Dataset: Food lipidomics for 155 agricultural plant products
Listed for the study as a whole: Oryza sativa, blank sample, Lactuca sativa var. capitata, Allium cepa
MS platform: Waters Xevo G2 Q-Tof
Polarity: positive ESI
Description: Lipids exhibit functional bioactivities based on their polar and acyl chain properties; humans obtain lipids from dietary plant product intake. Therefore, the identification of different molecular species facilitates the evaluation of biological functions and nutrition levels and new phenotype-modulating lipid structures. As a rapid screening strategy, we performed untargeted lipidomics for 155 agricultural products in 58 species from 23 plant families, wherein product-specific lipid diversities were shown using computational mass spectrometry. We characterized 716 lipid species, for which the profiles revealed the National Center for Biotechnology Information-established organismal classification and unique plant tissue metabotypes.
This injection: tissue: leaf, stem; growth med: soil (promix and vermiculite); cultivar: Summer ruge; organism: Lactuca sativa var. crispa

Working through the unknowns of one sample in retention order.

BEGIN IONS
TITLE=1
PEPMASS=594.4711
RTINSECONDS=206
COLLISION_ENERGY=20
109.031 81
119.087 98 C9H11+
133.101 108 C10H13+
135.127 85
136.123 81
145.090 87
147.113 312
147.120 110
149.131 187 C11H17+
161.134 89 C12H17+
175.148 91 C13H19+
208.210 72
257.232 81
397.350 148
397.388 999
398.354 714
398.382 491 C28H48N+
399.390 95
END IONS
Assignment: Tentative composition C35H64NO6+. Confidence 0.89.

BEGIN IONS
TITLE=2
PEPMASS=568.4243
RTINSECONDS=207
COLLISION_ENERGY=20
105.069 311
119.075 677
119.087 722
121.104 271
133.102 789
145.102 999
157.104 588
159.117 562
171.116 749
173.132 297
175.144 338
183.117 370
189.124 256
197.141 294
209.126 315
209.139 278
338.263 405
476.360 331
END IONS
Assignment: Tentative composition C40H55O2+. The selected precursor is its M+1 isotope peak. Confidence 0.79.

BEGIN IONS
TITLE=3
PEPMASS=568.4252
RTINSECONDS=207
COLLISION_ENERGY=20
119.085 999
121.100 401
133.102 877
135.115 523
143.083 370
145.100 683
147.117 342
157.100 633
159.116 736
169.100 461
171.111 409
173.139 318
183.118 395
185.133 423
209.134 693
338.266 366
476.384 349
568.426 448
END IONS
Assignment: Tentative composition C40H55O2+. The selected precursor is its M+1 isotope peak. Confidence 0.77.

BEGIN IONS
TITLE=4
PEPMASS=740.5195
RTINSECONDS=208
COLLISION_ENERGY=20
306.278 999 C20H36NO+
307.280 282
308.280 45
337.272 484 C21H37O3+
338.277 105
END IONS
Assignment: Likely LNAPE 18:2/N-18:2, CCCCCC=CCC=CCCCCCCCC(=O)NCCOP(=O)(O)OCC(O)COC(=O)CCCCCCCC=CCC=CCCCCC or a close isomer (C41H74NO8P, [M+H]+). Confidence 0.74.
Chance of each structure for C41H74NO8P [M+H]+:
  LNAPE 18:2/N-18:2, CCCCCC=CCC=CCCCCCCCC(=O)NCCOP(=O)(O)OCC(O)COC(=O)CCCCCCCC=CCC=CCCCCC: 0.74
  not listed: 0.26

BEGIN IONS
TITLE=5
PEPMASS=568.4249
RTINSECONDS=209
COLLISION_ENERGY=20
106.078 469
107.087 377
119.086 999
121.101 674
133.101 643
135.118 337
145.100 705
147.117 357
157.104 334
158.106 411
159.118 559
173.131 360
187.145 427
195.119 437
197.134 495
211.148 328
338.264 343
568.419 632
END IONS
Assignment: Tentative composition C40H55O2+. The selected precursor is its M+1 isotope peak. Confidence 0.74.

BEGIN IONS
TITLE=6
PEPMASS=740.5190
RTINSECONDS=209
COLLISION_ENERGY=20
175.146 46 C13H19+
306.279 999 C20H36NO+
307.283 221
309.289 41
337.248 52 C17H38O4P+
337.275 481 C21H37O3+
338.278 104
339.260 42
END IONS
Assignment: Likely LNAPE 18:2/N-18:2, CCCCCC=CCC=CCCCCCCCC(=O)NCCOP(=O)(O)OCC(O)COC(=O)CCCCCCCC=CCC=CCCCCC or a close isomer (C41H74NO8P, [M+H]+). Likely class: Glycerophospholipids. Confidence 0.73.
Chance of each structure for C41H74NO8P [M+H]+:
  LNAPE 18:2/N-18:2, CCCCCC=CCC=CCCCCCCCC(=O)NCCOP(=O)(O)OCC(O)COC(=O)CCCCCCCC=CCC=CCCCCC: 0.73
  not listed: 0.27

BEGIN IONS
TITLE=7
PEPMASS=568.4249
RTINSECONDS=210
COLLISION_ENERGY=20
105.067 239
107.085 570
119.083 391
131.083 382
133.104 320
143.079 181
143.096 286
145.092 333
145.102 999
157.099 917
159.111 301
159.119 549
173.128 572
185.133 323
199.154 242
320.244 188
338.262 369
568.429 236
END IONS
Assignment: Tentative composition C40H55O2+. The selected precursor is its M+1 isotope peak.

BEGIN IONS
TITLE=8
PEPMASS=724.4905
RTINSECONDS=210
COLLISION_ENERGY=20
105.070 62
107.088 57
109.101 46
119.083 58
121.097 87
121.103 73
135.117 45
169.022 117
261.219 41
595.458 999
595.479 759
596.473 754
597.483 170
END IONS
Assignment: Tentative composition C40H71NO8P+. A better scan would help confirm this.
